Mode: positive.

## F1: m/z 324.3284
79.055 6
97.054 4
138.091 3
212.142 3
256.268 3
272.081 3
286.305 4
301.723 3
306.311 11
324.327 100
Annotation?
Best ion formula, uncertain: C21H42NO+. A better scan would help confirm this. Retention 4.6 min.

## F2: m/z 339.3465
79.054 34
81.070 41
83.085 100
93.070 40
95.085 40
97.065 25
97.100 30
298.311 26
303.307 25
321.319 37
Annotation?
Low-mass fragments fit 97.100 C7H13+, 83.085 C6H11+. Retention 4.7 min.

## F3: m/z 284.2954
81.070 4 C6H9+
82.065 5 C5H8N+
83.086 9 C6H11+
84.080 17 C5H10N+
98.099 5
113.060 2
124.995 2
181.015 2
266.284 5 C18H36N+
284.296 100 C18H38NO+ precursor
What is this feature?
C18H38NO+; most likely C18H37NO as [M+H]+. No structure assigned. Estimated probability 0.85. Retention 4.7 min.

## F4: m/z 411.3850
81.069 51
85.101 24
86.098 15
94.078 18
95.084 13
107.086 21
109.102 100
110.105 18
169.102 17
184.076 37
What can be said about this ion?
Low-mass fragments fit 86.098 C5H12N+, 85.101 C6H13+. Retention 4.7 min.

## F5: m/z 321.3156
81.069 100 C6H9+
83.086 25 C6H11+
95.087 50 C7H11+
107.085 27 C8H11+
108.092 16
118.035 20
135.117 13 C10H15+
145.100 13
149.131 18 C11H17+
321.320 44 C22H41O+ precursor
Annotation?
Best ion formula, uncertain: C22H41O+. A better scan would help confirm this. Estimated probability 0.89. Retention 4.7 min.

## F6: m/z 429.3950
79.054 4
81.070 29 C6H9+
95.091 3
102.096 4
107.087 6 C8H11+
109.102 100 C8H13+
110.104 18
124.999 5
184.074 8
381.432 4
What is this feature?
Best ion formula, uncertain: C26H53O4+. A better scan would help confirm this. Estimated probability 0.81. Retention 4.7 min.

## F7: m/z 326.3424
83.083 9
84.081 28 C5H10N+
85.101 6 C6H13+
88.075 25 C4H10NO+
97.064 5 C6H9O+
124.092 7
284.296 100 C18H38NO+
285.296 19
324.322 15
326.344 48 C21H44NO+ precursor
Best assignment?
C21H44NO+; most likely C21H43NO as [M+H]+. No structure assigned. Estimated probability 0.79. Retention 4.8 min.
Possible structures for C21H43NO [M+H]+ (probability): N-propyloctadecanamide, CCCCCCCCCCCCCCCCCC(=O)NCCC (0.15); something else (0.85)

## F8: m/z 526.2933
79.055 77 C6H7+
86.098 40 C5H12N+
91.056 87 C7H7+
95.050 31 C6H7O+
105.071 66 C8H9+
107.085 32 C8H11+
125.001 89
145.102 33 C11H13+
184.074 100
385.277 57 C25H37O3+
Best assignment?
Ion formula C27H45NO7P+; adduct and structure open. Likely class: Glycerophospholipids. A better scan would help confirm this. Estimated probability 0.96. Retention 4.8 min.

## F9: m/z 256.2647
81.069 15 C6H9+
83.078 9
84.080 17 C5H10N+
109.102 9 C8H13+
110.099 8
191.980 6
196.201 10
256.267 100 C16H34NO+ precursor
Identity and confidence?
Best ion formula, uncertain: C16H34NO+. Estimated probability 0.68. Retention 4.8 min.
Possible structures for C16H33NO [M+H]+ (probability): N-ethyl-4-(2-methylbutan-2-yl)-2-propoxycyclohexan-1-amine, CCCOC1CC(C(C)(C)CC)CCC1NCC (0.20); something else (0.80)

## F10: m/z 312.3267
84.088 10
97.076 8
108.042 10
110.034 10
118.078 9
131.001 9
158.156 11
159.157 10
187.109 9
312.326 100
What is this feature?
Best ion formula, uncertain: C20H42NO+. A better scan would help confirm this. Retention 4.9 min.

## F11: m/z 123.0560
78.033 5 C5H4N+
80.049 100 C5H6N+
83.061 9
96.044 20 C5H6NO+
123.056 90 C6H7N2O+ precursor
Which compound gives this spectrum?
Tentatively Nicotinamide, NC(=O)c1cccnc1 (C6H6N2O, [M+H]+). A better scan would help confirm this. Estimated probability 0.70. Retention 4.9 min.
Possible structures for C6H6N2O [M+H]+ (probability): Nicotinamide, NC(=O)c1cccnc1 (0.70); Isonicotinamide, NC(=O)c1ccncc1 (0.03); 2,4-diazabicyclo[4.2.0]octa-1(6),4-dien-3-one, O=c1ncc2c([nH]1)CC2 (0.03); something else (0.24)

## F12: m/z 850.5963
86.096 18 C5H12N+
125.001 15
184.075 100
185.077 5
Annotation?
C48H85NO9P+; most likely C48H84NO9P as [M+H]+. No structure assigned. Likely class: Glycerophospholipids. Estimated probability 0.89. Retention 5.0 min.

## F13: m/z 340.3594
79.054 4 C6H7+
81.071 6 C6H9+
83.085 5 C6H11+
86.060 3 C4H8NO+
86.097 2 C5H12N+
88.076 41 C4H10NO+
135.117 3 C10H15+
184.076 3
338.343 10
340.360 100 C22H46NO+ precursor
Identity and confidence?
C22H46NO+; most likely C22H45NO as [M+H]+. No structure assigned. A better scan would help confirm this. Estimated probability 0.75. Retention 5.0 min.
Possible structures for C22H45NO [M+H]+ (probability): Docosanamide, CCCCCCCCCCCCCCCCCCCCCC(N)=O (0.32); something else (0.68)

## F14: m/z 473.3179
147.116 15 C11H15+
173.038 25
249.069 100
250.073 9
305.131 46 C17H22O3P+
306.133 7
361.194 78 C21H30O3P+
362.193 11
417.255 12 C25H38O3P+
473.319 9 C29H46O3P+ precursor
Best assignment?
C29H46O3P+; most likely C29H45O3P as [M+H]+. No structure assigned. Likely class: Benzene and substituted derivatives. Estimated probability 0.89. Retention 5.1 min.
Possible structures for C29H45O3P [M+H]+ (probability): CC(C)(C)c1ccc(OP(C)(=O)Oc2ccc(C(C)(C)C)cc2C(C)(C)C)c(C(C)(C)C)c1 (0.25); bis(2,4-ditert-butylphenyl) methyl phosphite, COP(Oc1ccc(C(C)(C)C)cc1C(C)(C)C)Oc1ccc(C(C)(C)C)cc1C(C)(C)C (0.14); Cc1cc(C(C)(C)C)c(OP(O)Oc2ccc(C(C)(C)C)cc2C(C)(C)C)c(C(C)(C)C)c1 (0.11); something else (0.50)

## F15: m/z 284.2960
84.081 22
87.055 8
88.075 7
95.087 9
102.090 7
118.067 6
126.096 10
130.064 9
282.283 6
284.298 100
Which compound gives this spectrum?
Best ion formula, uncertain: C18H38NO+. Retention 5.1 min.

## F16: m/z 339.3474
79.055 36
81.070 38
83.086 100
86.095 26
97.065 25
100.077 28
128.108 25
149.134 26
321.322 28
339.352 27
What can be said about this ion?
Low-mass fragments fit 86.095 C5H12N+, 83.086 C6H11+. Often a marker: 86.095 (leucine or isoleucine immonium); isomers are possible. Ranked ion formulas (unconfirmed): C20H43N4+, score 0.44. Retention 5.3 min.

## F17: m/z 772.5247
79.053 12 C6H7+
81.069 14 C6H9+
86.097 29 C5H12N+
91.055 10 C7H7+
93.070 14 C7H9+
105.070 11 C8H9+
124.999 16
184.073 100
185.076 10
385.273 24
Best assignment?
Best ion formula, uncertain: C45H75NO7P+. This ion alone may not settle the call. Estimated probability 0.54. Retention 5.4 min.

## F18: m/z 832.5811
86.097 22 C5H12N+
125.000 18
184.074 100
185.078 6
What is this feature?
Best ion formula, uncertain: C44H83NO11P+. Likely class: Glycerophospholipids. Estimated probability 0.72. Retention 5.4 min.

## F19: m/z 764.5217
79.054 48 C6H7+
81.070 42 C6H9+
91.054 56 C7H7+
93.070 34 C7H9+
95.086 32 C7H11+
105.070 28 C8H9+
124.999 26
184.074 72
623.503 100
624.505 47
Best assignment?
Best ion formula, uncertain: C43H75NO8P+. Likely class: Glycerophospholipids. Estimated probability 0.76. Retention 5.5 min.

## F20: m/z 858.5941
86.096 15 C5H12N+
125.000 15
184.074 100
185.077 5
What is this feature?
Best ion formula, uncertain: C46H85NO11P+. Estimated probability 0.80. Retention 5.6 min.

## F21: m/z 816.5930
86.097 22 C5H12N+
125.001 17
184.075 100
185.078 6
Best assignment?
Best ion formula, uncertain: C46H84NNaO7P+. Likely class: Glycerophospholipids. Estimated probability 0.57. Retention 5.7 min.

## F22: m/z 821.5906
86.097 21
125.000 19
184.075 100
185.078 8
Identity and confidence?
Best ion formula, uncertain: C47H83NO8P+. Retention 5.7 min.

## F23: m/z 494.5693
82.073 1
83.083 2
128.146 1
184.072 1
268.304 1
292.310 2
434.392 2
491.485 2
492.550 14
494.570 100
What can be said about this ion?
Best ion formula, uncertain: C34H72N+. A better scan would help confirm this. Retention 6.1 min.

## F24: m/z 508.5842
148.112 2
255.293 1
256.301 10 C17H38N+
284.331 13 C19H42N+
464.516 2 C32H66N+
491.554 2 C35H71+
505.552 1
506.578 4
506.935 2
508.583 100 C35H74N+ precursor
Annotation?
Best ion formula, uncertain: C35H74N+. A better scan would help confirm this. Estimated probability 0.77. Retention 6.3 min.
Possible structures (probability): N-hexadecyl-N-methyloctadecan-1-amine, CCCCCCCCCCCCCCCCCCN(C)CCCCCCCCCCCCCCCC as [M+H]+ (0.12); heptadecyl-hexadecyl-dimethylazanium, CCCCCCCCCCCCCCCCC[N+](C)(C)CCCCCCCCCCCCCCCC as [M]+ (0.09); something else (0.79)

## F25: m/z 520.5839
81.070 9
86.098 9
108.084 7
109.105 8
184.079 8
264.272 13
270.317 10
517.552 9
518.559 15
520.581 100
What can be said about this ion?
Low-mass fragments fit 86.098 C5H12N+. Often a marker: 86.098 (leucine or isoleucine immonium); isomers are possible. Retention 6.5 min.

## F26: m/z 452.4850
86.097 4 C5H12N+
88.076 17 C4H10NO+
102.090 9 C5H12NO+
200.204 19
228.234 15 C14H30NO+
229.236 5
256.263 7 C16H34NO+
257.261 6
284.302 4
452.484 100 C30H62NO+ precursor
Best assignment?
C30H62NO+; most likely C30H61NO as [M+H]+. No structure assigned. A better scan would help confirm this. Estimated probability 0.74. Retention 6.5 min.
Possible structures for C30H61NO [M+H]+ (probability): N-hexadecyltetradecanamide, CCCCCCCCCCCCCCCCNC(=O)CCCCCCCCCCCCC (0.15); N-octadecyldodecanamide, CCCCCCCCCCCCCCCCCCNC(=O)CCCCCCCCCCC (0.10); N-tetradecylhexadecanamide, CCCCCCCCCCCCCCCC(=O)NCCCCCCCCCCCCCC (0.10); N-dodecyloctadecanamide, CCCCCCCCCCCCCCCCCC(=O)NCCCCCCCCCCCC (0.06); something else (0.59)

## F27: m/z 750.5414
79.054 13 C6H7+
81.070 10 C6H9+
86.096 22 C5H12N+
91.053 10 C7H7+
93.070 13 C7H9+
125.000 18
184.074 100
185.077 11
385.275 15
387.291 7 C25H39O3+
What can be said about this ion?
Best ion formula, uncertain: C43H77NO7P+. Likely class: Glycerophospholipids. Estimated probability 0.87. Retention 6.7 min.

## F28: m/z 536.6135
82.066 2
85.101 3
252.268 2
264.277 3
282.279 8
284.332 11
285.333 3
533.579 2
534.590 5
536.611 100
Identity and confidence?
Best ion formula, uncertain: C37H78N+. A better scan would help confirm this. Retention 6.7 min.

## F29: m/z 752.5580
79.054 21 C6H7+
81.069 21 C6H9+
86.097 23 C5H12N+
91.055 18 C7H7+
93.070 20 C7H9+
95.084 12 C7H11+
125.000 31
184.074 100
387.288 14 C25H39O3+
389.307 14 C25H41O3+
What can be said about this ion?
Best ion formula, uncertain: C43H79NO7P+. A better scan would help confirm this. Estimated probability 0.84. Retention 6.8 min.

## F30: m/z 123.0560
80.051 68 C5H6N+
81.050 5
83.061 13
107.074 15
123.055 100 C6H7N2O+ precursor
Annotation?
Best ion formula, uncertain: C6H7N2O+. Estimated probability 0.54. Retention 6.8 min.
Possible structures for C6H6N2O [M+H]+ (probability): Nicotinamide, NC(=O)c1cccnc1 (0.48); something else (0.52)

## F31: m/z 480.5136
83.086 3 C6H11+
85.101 2 C6H13+
88.076 15 C4H10NO+
102.092 7 C5H12NO+
116.108 3 C6H14NO+
228.234 14 C14H30NO+
256.264 21 C16H34NO+
257.268 4
284.293 4 C18H38NO+
480.515 100 C32H66NO+ precursor
What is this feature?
C32H66NO+; most likely C32H65NO as [M+H]+. No structure assigned. Likely class: Fatty Acyls. Estimated probability 0.99. Retention 6.9 min.
Possible structures for C32H65NO [M+H]+ (probability): N-hexadecylhexadecanamide, CCCCCCCCCCCCCCCCNC(=O)CCCCCCCCCCCCCCC (0.30); N-octadecyltetradecanamide, CCCCCCCCCCCCCCCCCCNC(=O)CCCCCCCCCCCCC (0.29); N-tetradecyloctadecanamide, CCCCCCCCCCCCCCCCCC(=O)NCCCCCCCCCCCCCC (0.03); something else (0.38)

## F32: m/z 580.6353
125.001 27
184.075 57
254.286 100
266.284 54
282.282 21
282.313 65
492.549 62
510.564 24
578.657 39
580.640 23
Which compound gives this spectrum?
Ranked ion formulas (unconfirmed): C39H82NO+, score 0.13. Retention 6.9 min.

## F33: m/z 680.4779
147.118 27 C11H15+
251.048 46
327.078 65
383.141 62 C22H24O4P+
439.203 100 C26H32O4P+
495.266 99 C30H40O4P+
496.268 27
551.329 47 C34H48O4P+
607.391 35 C38H56O4P+
663.448 39 C42H64O4P+
Which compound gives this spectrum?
Best ion formula, uncertain: C42H67NO4P+. Likely class: Organic phosphoric acids and derivatives. Estimated probability 0.85. Retention 6.9 min.

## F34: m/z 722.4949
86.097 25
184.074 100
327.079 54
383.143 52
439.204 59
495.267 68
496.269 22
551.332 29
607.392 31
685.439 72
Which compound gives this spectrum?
Likely the lipid PC 29:1;O2 (C37H72NO10P, [M+H]+). Retention 7.1 min.

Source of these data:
Organism: Mus musculus
Instrument: maXis
Study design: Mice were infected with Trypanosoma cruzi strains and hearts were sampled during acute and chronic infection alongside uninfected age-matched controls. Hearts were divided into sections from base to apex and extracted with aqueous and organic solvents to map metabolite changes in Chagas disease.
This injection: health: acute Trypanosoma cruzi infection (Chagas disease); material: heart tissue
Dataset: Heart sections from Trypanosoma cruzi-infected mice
